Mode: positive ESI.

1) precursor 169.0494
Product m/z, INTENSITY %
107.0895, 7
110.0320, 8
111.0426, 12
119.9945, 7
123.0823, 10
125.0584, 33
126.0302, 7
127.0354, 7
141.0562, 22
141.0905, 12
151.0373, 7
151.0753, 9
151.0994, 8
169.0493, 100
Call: The ion is C8H9O4+. This scan alone may not settle the call. Retention 126 s.

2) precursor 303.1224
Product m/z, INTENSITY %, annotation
122.0400, 4, 
137.0600, 100, C8H9O2+
138.0609, 12, 
153.0545, 4, C8H9O3+
163.1130, 5, 
181.0690, 4, 
185.0815, 4, C9H13O4+
188.1173, 5, 
209.0837, 5, 
225.0915, 6, C15H13O2+ (C2H6O3 lost)
226.1273, 5, 
241.0410, 4, 
241.0879, 7, 
267.1938, 5, 
Call: Tentative composition C17H19O5+. Retention 128 s.

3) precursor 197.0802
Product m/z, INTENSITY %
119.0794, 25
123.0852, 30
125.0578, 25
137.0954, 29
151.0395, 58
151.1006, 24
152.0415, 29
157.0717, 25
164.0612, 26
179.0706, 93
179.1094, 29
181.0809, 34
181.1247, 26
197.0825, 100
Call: Not annotated. Retention 129 s.

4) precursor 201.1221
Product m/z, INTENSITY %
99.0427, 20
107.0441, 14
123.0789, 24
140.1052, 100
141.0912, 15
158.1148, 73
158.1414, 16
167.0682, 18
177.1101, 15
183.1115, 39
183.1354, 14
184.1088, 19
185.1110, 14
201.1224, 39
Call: Precursor loses H2O to 183.1115, HNCO to 158.1148. By mass alone: 141.0912 C8H13O2+. Retention 131 s.

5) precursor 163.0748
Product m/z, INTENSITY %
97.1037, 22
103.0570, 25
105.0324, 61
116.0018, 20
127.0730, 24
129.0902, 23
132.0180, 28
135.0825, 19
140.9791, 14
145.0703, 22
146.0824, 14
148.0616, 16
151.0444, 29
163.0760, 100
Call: Tentative composition C10H11O2+. This scan alone may not settle the call. Some main peaks are unassigned, so the spectrum may be mixed. Retention 132 s.

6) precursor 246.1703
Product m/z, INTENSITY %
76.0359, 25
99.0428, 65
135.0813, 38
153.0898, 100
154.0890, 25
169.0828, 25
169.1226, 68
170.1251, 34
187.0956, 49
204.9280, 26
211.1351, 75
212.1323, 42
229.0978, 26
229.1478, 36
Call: The ion is C12H24NO4+. This scan alone may not settle the call. Some main peaks are unassigned, so the spectrum may be mixed. Retention 134 s.

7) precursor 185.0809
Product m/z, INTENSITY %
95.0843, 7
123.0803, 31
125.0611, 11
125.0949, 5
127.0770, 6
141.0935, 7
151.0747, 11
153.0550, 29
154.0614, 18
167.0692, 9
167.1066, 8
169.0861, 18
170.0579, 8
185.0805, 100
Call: C9H13O4+; most likely C9H12O4 as [M+H]+. No structure assigned. Retention 134 s.

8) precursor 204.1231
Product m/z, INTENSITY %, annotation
95.0859, 5, C7H11+
115.0405, 6, 
122.1027, 5, 
123.0800, 17, C8H11O+ (CH7NO3 lost)
124.0825, 8, 
125.0972, 5, 
133.0635, 10, 
134.0679, 6, 
141.0921, 19, 
151.0744, 18, C9H11O2+ (2 H2O + NH3 lost)
160.0982, 6, 
169.0861, 36, C9H13O3+ (H2O + NH3 lost)
185.1185, 6, 
187.0959, 100, C9H15O4+ (NH3 lost)
Call: C9H18NO4+; most likely C9H14O4 as [M+NH4]+. No structure assigned. This scan alone may not settle the call. Retention 135 s.

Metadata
Source: Homo sapiens
Acquired on: maXis
Preparation in this study: Swabs of body sites and surfboard extracted; C18 reversed-phase LC-MS in positive mode on a maXis QTOF.
Run details: material: skin swab: Head; method: C18 reversed phase, positive mode, maXis
Dataset: Surferbiome Ireland
Tags: surfer, american gut
MassIVE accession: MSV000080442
